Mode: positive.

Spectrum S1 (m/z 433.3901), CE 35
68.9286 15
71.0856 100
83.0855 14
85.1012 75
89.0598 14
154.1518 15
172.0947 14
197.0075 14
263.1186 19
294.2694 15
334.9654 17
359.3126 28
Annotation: Tentative composition C25H53O5+. A better scan would help confirm this. Estimated probability 0.72. tR 234 s.
Peaks: 71.0856 C5H11+; 83.0855 C6H11+; 85.1012 C6H13+
Structure candidates for C25H52O5 [M+H]+, most likely first: 2-[2-[2-(2-heptadecoxyethoxy)ethoxy]ethoxy]ethanol, CCCCCCCCCCCCCCCCCOCCOCCOCCOCCO: 0.11; 1-[2-[2-[2-(2-pentoxyethoxy)ethoxy]ethoxy]ethoxy]dodecane, CCCCCCCCCCCCOCCOCCOCCOCCOCCCCC: 0.04; other: 0.85

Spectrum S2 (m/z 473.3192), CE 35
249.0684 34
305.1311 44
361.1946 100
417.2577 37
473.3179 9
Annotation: Likely formula C29H45O3P ([M+H]+, ion C29H46O3P+). tR 238 s.

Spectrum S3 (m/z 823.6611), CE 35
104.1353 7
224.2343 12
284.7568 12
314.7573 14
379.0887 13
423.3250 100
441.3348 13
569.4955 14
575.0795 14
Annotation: Tentative composition C54H88NaO4+. A better scan would help confirm this. Estimated probability 0.80. tR 236 s.
Peaks: 441.3348 C27H46NaO3+

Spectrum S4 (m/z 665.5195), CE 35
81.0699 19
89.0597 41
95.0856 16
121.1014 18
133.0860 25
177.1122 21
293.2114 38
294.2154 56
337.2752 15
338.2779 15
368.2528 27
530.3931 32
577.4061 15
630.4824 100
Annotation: Tentative composition C37H69N4O6+. A better scan would help confirm this. Estimated probability 0.84. The spectrum may be mixed. tR 233 s.
Peaks: 81.0699 C6H9+; 95.0856 C7H11+; 121.1014 C9H13+; 293.2114 C18H29O3+; 337.2752 C21H37O3+; 630.4824 C37H64N3O5+

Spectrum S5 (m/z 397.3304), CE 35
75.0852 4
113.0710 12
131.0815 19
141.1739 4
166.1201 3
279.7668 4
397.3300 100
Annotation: Tentative composition C22H46NaO4+. This ion alone may not settle the call. tR 230 s.

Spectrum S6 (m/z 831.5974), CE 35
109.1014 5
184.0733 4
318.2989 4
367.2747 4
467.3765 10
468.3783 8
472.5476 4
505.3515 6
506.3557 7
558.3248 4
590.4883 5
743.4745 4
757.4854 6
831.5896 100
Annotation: Small ions: 109.1014 C8H13+. Formula: undetermined. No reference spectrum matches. The spectrum may be mixed. tR 231 s.

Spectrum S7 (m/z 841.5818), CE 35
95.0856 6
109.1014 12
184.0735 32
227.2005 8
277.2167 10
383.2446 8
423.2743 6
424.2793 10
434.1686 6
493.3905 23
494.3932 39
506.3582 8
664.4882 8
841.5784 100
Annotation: Small ions: 109.1014 C8H13+, 95.0856 C7H11+. Formula: undetermined. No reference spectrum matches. The spectrum may be mixed. tR 235 s.

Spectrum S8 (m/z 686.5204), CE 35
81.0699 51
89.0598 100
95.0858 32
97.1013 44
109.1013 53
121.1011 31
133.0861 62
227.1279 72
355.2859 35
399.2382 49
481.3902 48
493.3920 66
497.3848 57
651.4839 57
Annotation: Neutral losses: H2O + NH3 to 651.4839. Formula candidates: C38H72NO9+ (83% of fragment height). If C38H72NO9+: fragment formulas: 651.4839 C38H67O8+, 497.3848 C29H53O6+, 481.3902 C29H53O5+, 399.2382 C21H35O7+, 355.2859 C21H39O4+, 227.1279 C12H19O4+, 121.1011 C9H13+, 109.1013 C8H13+, 97.1013 C7H13+, 95.0858 C7H11+, 81.0699 C6H9+. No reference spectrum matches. The spectrum may be mixed. tR 232 s.

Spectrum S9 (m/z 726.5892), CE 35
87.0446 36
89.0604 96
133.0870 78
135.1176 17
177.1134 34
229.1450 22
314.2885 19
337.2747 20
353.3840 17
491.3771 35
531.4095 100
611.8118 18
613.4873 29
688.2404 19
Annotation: Small ions: 89.0604 C4H9O2+, 87.0446 C4H7O2+. Commonly read as 89.0604 (polyethylene glycol unit), though other structures fit. Formula: undetermined. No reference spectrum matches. The spectrum may be mixed. tR 234 s.

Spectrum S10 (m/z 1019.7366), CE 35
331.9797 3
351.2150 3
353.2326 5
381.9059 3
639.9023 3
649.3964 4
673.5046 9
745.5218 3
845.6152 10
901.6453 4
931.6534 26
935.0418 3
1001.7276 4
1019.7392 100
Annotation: Tentative composition C58H105N2O8P2+. This ion alone may not settle the call. tR 230 s.

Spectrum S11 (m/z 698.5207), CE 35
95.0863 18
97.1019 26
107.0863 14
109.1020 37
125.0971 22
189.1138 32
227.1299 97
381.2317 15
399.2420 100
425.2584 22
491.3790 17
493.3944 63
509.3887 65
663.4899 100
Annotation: Tentative composition C39H72NO9+. tR 226 s.

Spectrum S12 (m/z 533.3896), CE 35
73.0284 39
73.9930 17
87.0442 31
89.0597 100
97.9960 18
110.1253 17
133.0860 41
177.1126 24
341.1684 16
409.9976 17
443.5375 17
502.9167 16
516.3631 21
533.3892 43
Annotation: Small ions: 89.0597 C4H9O2+, 87.0442 C4H7O2+, 73.0284 C3H5O2+. Commonly read as 89.0597 (polyethylene glycol unit), though other structures fit. Formula: undetermined. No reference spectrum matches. The spectrum may be mixed. tR 238 s.

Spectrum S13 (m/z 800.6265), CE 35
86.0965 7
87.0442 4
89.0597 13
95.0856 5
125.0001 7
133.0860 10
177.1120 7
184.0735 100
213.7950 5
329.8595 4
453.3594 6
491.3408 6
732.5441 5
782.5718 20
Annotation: Small ions: 89.0597 C4H9O2+, 86.0965 C5H12N+. Formula: undetermined. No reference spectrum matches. The spectrum may be mixed. tR 227 s.

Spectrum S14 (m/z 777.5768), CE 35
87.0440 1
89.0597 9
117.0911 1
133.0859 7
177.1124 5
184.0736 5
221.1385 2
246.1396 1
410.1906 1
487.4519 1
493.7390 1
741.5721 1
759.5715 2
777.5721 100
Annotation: Small ions: 117.0911 C6H13O2+, 89.0597 C4H9O2+, 87.0440 C4H7O2+. Commonly read as 89.0597 (polyethylene glycol unit), though other structures fit. Formula: undetermined. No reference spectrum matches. The spectrum may be mixed. tR 227 s.

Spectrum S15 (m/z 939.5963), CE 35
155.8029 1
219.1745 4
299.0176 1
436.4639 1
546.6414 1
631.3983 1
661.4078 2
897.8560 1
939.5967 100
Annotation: Tentatively CC(C)(C)c1cc(CCC(=O)OCC(CO)(COC(=O)CCc2cc(C(C)(C)C)c(O)c(C(C)(C)C)c2)COC(=O)CCc2cc(C(C)(C)C)c(O)c(C(C)(C)C)c2)cc(C(C)(C)C)c1O (C56H84O10, [M+Na]+). Estimated probability 0.69. tR 226 s.
Peaks: 219.1745 C15H23O+; 939.5967 C56H84NaO10+ (precursor)
Structure candidates for C56H84O10 [M+Na]+, most likely first: CC(C)(C)c1cc(CCC(=O)OCC(CO)(COC(=O)CCc2cc(C(C)(C)C)c(O)c(C(C)(C)C)c2)COC(=O)CCc2cc(C(C)(C)C)c(O)c(C(C)(C)C)c2)cc(C(C)(C)C)c1O: 0.69; other: 0.31

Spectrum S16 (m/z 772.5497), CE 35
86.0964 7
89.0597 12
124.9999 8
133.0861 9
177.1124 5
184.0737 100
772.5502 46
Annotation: Likely the lipid PC 34:3;O (C42H78NO9P, [M+H]+). Estimated probability 0.83. The spectrum may be mixed. tR 232 s.
Peaks: 86.0964 C5H12N+; 124.9999 C2H6O4P+; 184.0737 C5H15NO4P+; 772.5502 C42H79NO9P+ (precursor)

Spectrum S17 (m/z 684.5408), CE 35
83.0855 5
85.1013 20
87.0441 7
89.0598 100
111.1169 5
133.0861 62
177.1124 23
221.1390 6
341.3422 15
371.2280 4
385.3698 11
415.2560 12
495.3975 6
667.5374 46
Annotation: Tentative composition C39H74NO8+. A better scan would help confirm this. Estimated probability 0.72. tR 238 s.
Peaks: 83.0855 C6H11+; 85.1013 C6H13+; 87.0441 C4H7O2+; 111.1169 C8H15+; 341.3422 C22H45O2+; 385.3698 C27H47N+•; 415.2560 C21H37NO7+•; 667.5374 C39H73NO7+•

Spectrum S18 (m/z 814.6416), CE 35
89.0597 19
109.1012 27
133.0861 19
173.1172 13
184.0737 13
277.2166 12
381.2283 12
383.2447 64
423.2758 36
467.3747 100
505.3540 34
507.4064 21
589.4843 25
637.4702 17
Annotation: Small ions: 173.1172 C9H17O3+, 109.1012 C8H13+, 89.0597 C4H9O2+. Commonly read as 89.0597 (polyethylene glycol unit), though other structures fit. Formula: undetermined. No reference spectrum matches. The spectrum may be mixed. tR 233 s.

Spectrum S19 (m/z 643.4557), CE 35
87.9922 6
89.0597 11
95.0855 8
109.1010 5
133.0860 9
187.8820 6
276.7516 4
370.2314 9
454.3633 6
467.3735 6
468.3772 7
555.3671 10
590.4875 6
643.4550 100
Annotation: Tentative composition C37H64NaO7+. This ion alone may not settle the call. Estimated probability 0.61. tR 228 s.
Peaks: 87.9922 C4HNaO+•; 95.0855 C7H11+; 109.1010 C8H13+; 467.3735 C28H51O5+; 555.3671 C32H52NaO6+; 643.4550 C37H64NaO7+ (precursor)

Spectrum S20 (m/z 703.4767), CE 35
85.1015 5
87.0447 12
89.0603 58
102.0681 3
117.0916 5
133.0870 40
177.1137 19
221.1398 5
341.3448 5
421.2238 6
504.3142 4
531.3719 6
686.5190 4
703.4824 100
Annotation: Small ions: 117.0916 C6H13O2+, 89.0603 C4H9O2+, 87.0447 C4H7O2+, 85.1015 C6H13+. Commonly read as 89.0603 (polyethylene glycol unit), though other structures fit. Formula: undetermined. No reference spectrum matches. The spectrum may be mixed. tR 228 s.

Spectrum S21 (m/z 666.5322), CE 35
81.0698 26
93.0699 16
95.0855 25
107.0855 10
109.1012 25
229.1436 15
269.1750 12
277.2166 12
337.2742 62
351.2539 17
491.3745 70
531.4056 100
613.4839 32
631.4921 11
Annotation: Tentative composition C39H72NO7+. Estimated probability 0.69. tR 231 s.
Peaks: 81.0698 C6H9+; 93.0699 C7H9+; 95.0855 C7H11+; 107.0855 C8H11+; 109.1012 C8H13+; 229.1436 C12H21O4+; 269.1750 C15H25O4+; 277.2166 C18H29O2+; 337.2742 C21H37O3+; 351.2539 C21H35O4+; 491.3745 C30H51O5+; 613.4839 C39H65O5+; 631.4921 C39H67O6+

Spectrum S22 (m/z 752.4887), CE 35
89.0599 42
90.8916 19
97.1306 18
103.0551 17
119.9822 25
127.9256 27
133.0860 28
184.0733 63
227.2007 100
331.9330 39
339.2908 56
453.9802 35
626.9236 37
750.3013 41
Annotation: Small ions: 89.0599 C4H9O2+. Commonly read as 89.0599 (polyethylene glycol unit), though other structures fit. Formula: undetermined. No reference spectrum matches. tR 235 s.

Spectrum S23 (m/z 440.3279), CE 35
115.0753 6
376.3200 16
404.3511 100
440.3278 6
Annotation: Neutral losses: HCl to 404.3511. Small ions: 115.0753 C6H11O2+. Formula: undetermined. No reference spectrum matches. tR 227 s.

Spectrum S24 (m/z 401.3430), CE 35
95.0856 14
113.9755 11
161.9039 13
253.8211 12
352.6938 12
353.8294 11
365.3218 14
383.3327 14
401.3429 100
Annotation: Likely formula C27H44O2 ([M+H]+, ion C27H45O2+). tR 238 s.

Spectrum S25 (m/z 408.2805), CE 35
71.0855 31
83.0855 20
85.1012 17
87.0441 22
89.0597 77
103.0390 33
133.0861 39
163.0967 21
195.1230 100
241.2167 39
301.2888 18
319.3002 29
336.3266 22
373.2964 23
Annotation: Small ions: 163.0967 C7H15O4+, 103.0390 C4H7O3+, 89.0597 C4H9O2+, 87.0441 C4H7O2+, 85.1012 C6H13+, 83.0855 C6H11+, 71.0855 C5H11+. Commonly read as 89.0597 (polyethylene glycol unit), though other structures fit. Formula: undetermined. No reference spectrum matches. The spectrum may be mixed. tR 233 s.

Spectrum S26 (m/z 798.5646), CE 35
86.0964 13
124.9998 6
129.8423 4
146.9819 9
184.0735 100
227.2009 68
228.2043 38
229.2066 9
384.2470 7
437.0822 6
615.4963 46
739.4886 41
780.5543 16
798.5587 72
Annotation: Neutral losses: H2O to 780.5543, C3H9N to 739.4886. Small ions: 86.0964 C5H12N+. Formula: undetermined. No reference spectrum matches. tR 231 s.

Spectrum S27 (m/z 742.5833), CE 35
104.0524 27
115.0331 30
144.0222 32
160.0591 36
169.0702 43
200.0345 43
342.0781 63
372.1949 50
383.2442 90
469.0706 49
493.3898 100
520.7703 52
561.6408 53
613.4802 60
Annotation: Formula: undetermined. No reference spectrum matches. tR 237 s.

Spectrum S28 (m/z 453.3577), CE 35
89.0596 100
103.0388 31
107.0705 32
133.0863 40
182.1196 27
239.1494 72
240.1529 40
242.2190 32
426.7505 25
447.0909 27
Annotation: Tentative composition C27H49O5+. The spectrum may be mixed. tR 237 s.

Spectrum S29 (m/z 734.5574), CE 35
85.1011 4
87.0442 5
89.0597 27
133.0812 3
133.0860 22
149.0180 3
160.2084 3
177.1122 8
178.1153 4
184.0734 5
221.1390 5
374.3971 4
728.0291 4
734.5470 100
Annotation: Small ions: 89.0597 C4H9O2+, 87.0442 C4H7O2+, 85.1011 C6H13+. Commonly read as 89.0597 (polyethylene glycol unit), though other structures fit. Formula: undetermined. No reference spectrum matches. The spectrum may be mixed. tR 234 s.

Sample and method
Organism: Homo sapiens
Instrument: Obitrap ID-X Tribrid
Study design: Human tibial bone from four body donors was sampled fresh and again after skeletonisation outdoors at several post-mortem intervals. Metabolomics and lipidomics were run to find markers that separate fresh from decomposed bone and estimate the post-mortem interval.
Decomposition stage: Fresh
Time: 2-10 days (fresh, pre-placement)
Clinical group: deceased body donor
Method: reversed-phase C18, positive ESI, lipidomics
Material: tibial bone
Title: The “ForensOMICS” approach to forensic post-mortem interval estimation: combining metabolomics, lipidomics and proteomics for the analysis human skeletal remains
